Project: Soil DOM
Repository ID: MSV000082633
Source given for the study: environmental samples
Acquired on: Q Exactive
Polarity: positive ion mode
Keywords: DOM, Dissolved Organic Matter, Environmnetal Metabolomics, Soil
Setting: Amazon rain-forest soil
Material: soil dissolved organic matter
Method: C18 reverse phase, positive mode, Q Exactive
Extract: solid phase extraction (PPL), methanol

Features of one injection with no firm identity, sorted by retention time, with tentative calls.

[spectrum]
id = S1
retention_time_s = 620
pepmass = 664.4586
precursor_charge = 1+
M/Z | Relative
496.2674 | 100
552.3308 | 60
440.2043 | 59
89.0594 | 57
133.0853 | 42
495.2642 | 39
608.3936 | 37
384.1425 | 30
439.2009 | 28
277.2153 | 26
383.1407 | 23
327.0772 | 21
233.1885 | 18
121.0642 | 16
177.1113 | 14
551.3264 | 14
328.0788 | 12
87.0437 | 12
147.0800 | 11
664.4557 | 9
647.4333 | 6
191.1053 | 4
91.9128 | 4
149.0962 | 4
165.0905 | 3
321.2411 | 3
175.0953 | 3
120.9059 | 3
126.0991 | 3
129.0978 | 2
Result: Best ion formula, uncertain: C34H66NO11+. A better scan would help confirm this.

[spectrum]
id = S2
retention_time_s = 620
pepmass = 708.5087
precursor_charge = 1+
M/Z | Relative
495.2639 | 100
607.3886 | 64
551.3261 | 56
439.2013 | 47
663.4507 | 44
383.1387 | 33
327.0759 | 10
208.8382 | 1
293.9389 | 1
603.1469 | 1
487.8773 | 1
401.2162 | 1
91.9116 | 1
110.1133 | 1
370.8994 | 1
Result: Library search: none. Ranked ion formulas (unconfirmed): C44H71NO4P+, score 0.15. Neutral losses: C2H7N to 663.4507.

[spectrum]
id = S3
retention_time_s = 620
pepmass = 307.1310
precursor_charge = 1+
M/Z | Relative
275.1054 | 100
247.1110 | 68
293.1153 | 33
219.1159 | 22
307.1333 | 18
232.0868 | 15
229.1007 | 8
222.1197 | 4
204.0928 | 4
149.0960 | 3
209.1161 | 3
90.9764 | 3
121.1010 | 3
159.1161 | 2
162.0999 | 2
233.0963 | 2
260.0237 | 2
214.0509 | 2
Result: Best ion formula, uncertain: C20H19O3+. Estimated probability 0.85.

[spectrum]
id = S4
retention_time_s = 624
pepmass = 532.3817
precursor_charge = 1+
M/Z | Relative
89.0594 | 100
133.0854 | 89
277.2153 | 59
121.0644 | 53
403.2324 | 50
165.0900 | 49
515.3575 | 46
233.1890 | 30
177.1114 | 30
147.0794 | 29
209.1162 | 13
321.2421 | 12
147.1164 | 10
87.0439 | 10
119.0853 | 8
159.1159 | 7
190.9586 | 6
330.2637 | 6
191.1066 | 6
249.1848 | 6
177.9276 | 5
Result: Likely CC(C)(C)CC(C)(C)c1ccc(OCCOCCOCCOCCOCCOCCOCCO)cc1 (C28H50O8, [M+NH4]+). Estimated probability 0.73.
Structure candidates for C28H50O8 [M+NH4]+, most likely first: CC(C)(C)CC(C)(C)c1ccc(OCCOCCOCCOCCOCCOCCOCCO)cc1 (73%); not listed (27%)

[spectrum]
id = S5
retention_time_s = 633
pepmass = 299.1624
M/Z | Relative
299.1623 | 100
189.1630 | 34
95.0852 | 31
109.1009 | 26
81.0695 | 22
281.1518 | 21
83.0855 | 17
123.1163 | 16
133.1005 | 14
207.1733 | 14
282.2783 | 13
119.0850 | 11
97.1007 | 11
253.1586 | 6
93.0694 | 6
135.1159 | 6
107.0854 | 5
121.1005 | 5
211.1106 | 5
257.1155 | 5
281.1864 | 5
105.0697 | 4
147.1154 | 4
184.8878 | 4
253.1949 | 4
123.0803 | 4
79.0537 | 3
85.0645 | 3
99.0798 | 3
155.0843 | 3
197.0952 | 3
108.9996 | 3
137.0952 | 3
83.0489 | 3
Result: Composition C19H23O3+; not identified further. May be an in-source fragment. Estimated probability 0.98.

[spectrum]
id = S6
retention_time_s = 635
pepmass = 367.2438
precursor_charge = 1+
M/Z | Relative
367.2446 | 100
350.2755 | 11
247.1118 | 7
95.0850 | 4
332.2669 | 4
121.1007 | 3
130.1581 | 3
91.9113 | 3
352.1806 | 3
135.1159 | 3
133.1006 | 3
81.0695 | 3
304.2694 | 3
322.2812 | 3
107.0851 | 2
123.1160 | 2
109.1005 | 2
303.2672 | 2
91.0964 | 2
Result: Peaks explained: 121.1007 C9H13+, 95.0850 C7H11+. Best ion formula, uncertain: C19H36NaO5+.

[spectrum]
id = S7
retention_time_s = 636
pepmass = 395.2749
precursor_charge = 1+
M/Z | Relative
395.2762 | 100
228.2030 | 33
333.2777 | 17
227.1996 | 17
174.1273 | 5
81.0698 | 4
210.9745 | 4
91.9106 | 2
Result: Composition C21H40NaO5+; not identified further. This ion alone may not settle the call.

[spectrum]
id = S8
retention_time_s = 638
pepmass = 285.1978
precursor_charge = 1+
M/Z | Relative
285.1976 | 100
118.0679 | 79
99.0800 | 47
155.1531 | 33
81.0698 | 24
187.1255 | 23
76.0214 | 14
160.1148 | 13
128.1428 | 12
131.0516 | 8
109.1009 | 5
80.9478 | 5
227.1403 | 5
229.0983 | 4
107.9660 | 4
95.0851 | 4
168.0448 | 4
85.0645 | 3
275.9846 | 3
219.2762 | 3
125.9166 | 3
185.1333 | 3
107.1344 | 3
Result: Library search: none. Ranked ion formulas (unconfirmed): C15H29N2OS+, score 0.49. Fragments with one fitting formula: 155.1531 C9H19N2+, 128.1428 C8H18N+, 109.1009 C8H13+, 99.0800 C6H11O+, 81.0698 C6H9+.

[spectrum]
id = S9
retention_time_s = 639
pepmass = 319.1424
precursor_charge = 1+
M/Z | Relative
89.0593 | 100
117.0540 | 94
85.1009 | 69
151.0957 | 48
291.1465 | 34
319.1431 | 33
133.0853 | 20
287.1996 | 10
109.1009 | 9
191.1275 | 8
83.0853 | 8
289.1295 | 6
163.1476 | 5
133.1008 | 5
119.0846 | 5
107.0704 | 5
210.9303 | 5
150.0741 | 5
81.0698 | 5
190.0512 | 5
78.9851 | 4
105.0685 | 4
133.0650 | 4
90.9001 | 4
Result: Best ion formula, uncertain: C20H19N2O2+. A better scan would help confirm this.

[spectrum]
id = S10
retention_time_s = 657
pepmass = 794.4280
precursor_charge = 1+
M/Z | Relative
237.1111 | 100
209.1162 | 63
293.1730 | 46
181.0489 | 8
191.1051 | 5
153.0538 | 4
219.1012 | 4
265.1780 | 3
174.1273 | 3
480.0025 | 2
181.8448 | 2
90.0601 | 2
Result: Assigned ions: 293.1730 C17H25O4+, 237.1111 C13H17O4+, 209.1162 C12H17O3+. Best ion formula, uncertain: C41H64NO14+. Estimated probability 0.52.

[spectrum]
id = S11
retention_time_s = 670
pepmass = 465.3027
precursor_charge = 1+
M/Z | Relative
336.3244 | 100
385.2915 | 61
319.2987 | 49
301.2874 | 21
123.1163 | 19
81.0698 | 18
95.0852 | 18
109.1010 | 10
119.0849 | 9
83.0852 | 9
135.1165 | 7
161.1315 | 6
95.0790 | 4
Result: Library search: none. No formula scored well. Fragments with one fitting formula: 123.1163 C9H15+, 119.0849 C9H11+, 109.1010 C8H13+, 95.0852 C7H11+, 81.0698 C6H9+.

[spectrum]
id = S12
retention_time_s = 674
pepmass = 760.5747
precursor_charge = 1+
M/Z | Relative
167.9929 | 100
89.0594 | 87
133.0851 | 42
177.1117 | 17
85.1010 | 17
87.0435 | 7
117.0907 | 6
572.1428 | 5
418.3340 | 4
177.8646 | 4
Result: Fragments: 177.1117 C8H17O4+, 133.0851 C6H13O3+, 117.0907 C6H13O2+, 89.0594 C4H9O2+, 87.0435 C4H7O2+, 85.1010 C6H13+. Best ion formula, uncertain: C38H82NO13+. Estimated probability 0.75.

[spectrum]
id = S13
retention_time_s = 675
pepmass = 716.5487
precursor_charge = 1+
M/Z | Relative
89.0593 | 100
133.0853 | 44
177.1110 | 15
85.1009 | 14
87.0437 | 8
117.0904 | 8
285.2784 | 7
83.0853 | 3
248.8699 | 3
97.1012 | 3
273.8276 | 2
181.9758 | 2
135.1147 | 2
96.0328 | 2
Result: Fragment formulas: 177.1110 C8H17O4+, 133.0853 C6H13O3+, 117.0904 C6H13O2+, 89.0593 C4H9O2+, 87.0437 C4H7O2+, 85.1009 C6H13+. Tentatively CCCCCCCCCCCCCCOCCOCCOCCOCCOCCOCCOCCOCCOCCOCCOCCO or a related isomer (C36H74O12, [M+NH4]+). Estimated probability 0.69.
Structure candidates for C36H74O12 [M+NH4]+, most likely first: CCCCCCCCCCCCCCOCCOCCOCCOCCOCCOCCOCCOCCOCCOCCOCCO (69%); not listed (31%)

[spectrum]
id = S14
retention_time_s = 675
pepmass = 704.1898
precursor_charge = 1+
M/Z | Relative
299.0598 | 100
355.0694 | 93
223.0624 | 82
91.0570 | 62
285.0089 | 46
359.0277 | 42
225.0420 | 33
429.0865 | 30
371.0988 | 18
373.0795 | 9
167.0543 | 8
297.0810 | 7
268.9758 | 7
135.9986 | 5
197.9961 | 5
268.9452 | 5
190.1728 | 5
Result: Reads as siloxane background ion. Estimated probability 0.95.

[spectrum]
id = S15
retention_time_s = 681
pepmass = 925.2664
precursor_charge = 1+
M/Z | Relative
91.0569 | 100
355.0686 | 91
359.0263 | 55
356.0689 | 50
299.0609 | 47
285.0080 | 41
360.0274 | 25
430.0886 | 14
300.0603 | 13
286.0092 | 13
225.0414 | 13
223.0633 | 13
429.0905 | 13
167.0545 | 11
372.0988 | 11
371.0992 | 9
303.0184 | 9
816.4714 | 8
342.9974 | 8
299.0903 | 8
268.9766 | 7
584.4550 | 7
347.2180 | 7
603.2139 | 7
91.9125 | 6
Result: Reads as siloxane background ion. Estimated probability 0.95.

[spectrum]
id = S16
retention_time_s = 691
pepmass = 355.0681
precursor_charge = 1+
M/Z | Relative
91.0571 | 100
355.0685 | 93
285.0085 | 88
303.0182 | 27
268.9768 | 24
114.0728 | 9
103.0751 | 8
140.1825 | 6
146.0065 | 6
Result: Reads as siloxane background ion. Estimated probability 0.95.

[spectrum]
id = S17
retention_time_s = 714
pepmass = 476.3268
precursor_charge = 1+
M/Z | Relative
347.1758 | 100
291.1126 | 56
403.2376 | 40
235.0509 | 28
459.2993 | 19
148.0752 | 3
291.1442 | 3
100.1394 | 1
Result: Fragments: 403.2376 C24H36O3P+, 347.1758 C20H28O3P+, 291.1126 C16H20O3P+. Best ion formula, uncertain: C28H47NO3P+. Estimated probability 0.72.
Structure candidates for C28H43O3P [M+NH4]+, most likely first: bis(2,4-ditert-butylphenyl) hydrogen phosphite, CC(C)(C)c1ccc(OP(O)Oc2ccc(C(C)(C)C)cc2C(C)(C)C)c(C(C)(C)C)c1 (44%); not listed (56%)

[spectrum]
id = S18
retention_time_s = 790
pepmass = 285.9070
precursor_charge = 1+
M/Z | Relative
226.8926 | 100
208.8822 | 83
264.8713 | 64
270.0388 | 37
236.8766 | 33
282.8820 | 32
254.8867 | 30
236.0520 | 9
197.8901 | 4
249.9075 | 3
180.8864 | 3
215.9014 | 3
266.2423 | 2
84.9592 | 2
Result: Reads as inorganic or metal-containing ion. Estimated probability 0.65.
